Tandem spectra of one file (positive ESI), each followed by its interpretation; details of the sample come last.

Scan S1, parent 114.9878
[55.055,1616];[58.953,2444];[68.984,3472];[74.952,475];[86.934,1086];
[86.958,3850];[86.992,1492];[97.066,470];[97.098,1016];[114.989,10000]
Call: Likely inorganic or metal-containing ion. Elutes at 7.5 min.

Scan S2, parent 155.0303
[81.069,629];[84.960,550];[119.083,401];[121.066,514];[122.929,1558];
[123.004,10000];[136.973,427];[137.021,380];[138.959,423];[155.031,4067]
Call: Losses from the precursor: CH4O to 123.004. No formula scored well. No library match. Elutes at 7.4 min.

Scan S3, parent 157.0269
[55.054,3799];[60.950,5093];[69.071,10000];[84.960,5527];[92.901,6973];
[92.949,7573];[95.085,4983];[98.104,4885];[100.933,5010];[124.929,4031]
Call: No formula scored well. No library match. Elutes at 7.6 min.

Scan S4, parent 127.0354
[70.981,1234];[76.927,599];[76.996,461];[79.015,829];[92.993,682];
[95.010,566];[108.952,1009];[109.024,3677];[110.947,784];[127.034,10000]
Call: Likely magnesium adduct ion: MgC3H7N2O2+. This scan alone may not settle the call. Elutes at 7.3 min.

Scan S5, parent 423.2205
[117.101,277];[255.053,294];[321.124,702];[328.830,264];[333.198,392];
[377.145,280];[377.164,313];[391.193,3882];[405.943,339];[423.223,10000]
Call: Best ion formula, uncertain: C26H32ClN2O+. Elutes at 7.6 min.
Assigned peaks: 423.223 = C26H32ClN2O+ precursor; 391.193 = C25H28ClN2+; 117.101 = C5H13N2O+
Chance of each structure for C26H31ClN2O [M+H]+: CCNc1ccc(C(OC)(c2ccc(NCC)c(C)c2)c2ccccc2Cl)cc1C (0.44); something else (0.56)

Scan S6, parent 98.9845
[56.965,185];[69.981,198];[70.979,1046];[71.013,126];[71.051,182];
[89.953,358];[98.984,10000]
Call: Likely inorganic or metal-containing ion. Elutes at 7.6 min.

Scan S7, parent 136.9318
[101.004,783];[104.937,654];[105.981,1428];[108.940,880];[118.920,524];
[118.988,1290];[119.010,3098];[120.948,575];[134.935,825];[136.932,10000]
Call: Likely inorganic or metal-containing ion. This scan alone may not settle the call. Elutes at 7.3 min.

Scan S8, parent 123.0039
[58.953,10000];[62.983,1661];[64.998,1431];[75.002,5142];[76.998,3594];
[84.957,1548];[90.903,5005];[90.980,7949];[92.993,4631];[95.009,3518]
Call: Losses from the precursor: CO to 95.009, CH2O to 92.993, CH2O2 to 76.998, C2H4O2 to 62.983. No formula scored well. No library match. Elutes at 7.6 min.

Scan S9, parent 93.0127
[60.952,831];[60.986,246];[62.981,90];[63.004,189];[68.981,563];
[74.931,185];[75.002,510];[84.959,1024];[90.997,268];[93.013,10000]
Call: Likely inorganic or metal-containing ion. Elutes at 7.6 min.

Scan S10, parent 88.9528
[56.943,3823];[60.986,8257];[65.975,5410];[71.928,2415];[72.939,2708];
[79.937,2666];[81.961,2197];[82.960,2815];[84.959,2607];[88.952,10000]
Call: Likely inorganic or metal-containing ion. This scan alone may not settle the call. Elutes at 7.4 min.

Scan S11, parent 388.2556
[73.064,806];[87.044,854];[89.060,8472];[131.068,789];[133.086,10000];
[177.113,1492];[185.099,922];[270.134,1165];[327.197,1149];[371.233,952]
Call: Likely Octaethylene glycol, OCCOCCOCCOCCOCCOCCOCCOCCO (C16H34O9, [M+NH4]+). Likely class: Organooxygen compounds. Elutes at 7.5 min.
Assigned peaks: 177.113 = C8H17O4+ (piece *CCOCCOCCOCCO); 133.086 = C6H13O3+ (piece *CCOCCOCCO); 89.060 = C4H9O2+ (piece *CCOCCO); 87.044 = C4H7O2+
Chance of each structure for C16H34O9 [M+NH4]+: Octaethylene glycol, OCCOCCOCCOCCOCCOCCOCCOCCO (0.89); something else (0.11)

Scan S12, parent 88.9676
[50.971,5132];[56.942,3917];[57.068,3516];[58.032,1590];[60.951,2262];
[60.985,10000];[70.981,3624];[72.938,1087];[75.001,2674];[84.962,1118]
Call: Likely inorganic or metal-containing ion. This scan alone may not settle the call. Elutes at 7.3 min.

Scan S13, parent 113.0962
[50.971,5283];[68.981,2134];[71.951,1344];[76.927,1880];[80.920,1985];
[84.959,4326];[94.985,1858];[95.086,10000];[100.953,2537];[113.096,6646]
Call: Losses from the precursor: H2O to 95.086. No formula scored well. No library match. Elutes at 7.4 min.

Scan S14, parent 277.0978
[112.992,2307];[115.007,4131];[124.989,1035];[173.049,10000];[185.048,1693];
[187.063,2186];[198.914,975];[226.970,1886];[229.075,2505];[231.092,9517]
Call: Likely calcium adduct ion: CaC10H21O6+. Elutes at 7.6 min.

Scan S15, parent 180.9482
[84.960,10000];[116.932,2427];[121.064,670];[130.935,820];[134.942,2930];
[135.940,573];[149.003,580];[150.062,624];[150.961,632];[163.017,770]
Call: Likely inorganic or metal-containing ion. Elutes at 7.3 min.

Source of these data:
Organism: Mus musculus
MS platform: 6545 Q-TOF LC/MS
Study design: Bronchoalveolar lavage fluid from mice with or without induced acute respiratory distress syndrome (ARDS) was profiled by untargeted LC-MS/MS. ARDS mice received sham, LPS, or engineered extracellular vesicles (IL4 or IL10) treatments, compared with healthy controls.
Preparation in this study: BALF extracted with chloroform-methanol-water (1:3:1); Agilent 6545 Q-TOF, Poroshell 120 SB-C18 reversed-phase column, positive ESI mode, MS1 threshold 1E4, MS2 1E3.
Sample: latitude and longitude as deposited: 40.00 N, 83.02 W; treatment: ARDS, sham treatment; extract: chloroform-methanol-water (1:3:1); health: ARDS; material: bronchoalveolar lavage fluid
Dataset: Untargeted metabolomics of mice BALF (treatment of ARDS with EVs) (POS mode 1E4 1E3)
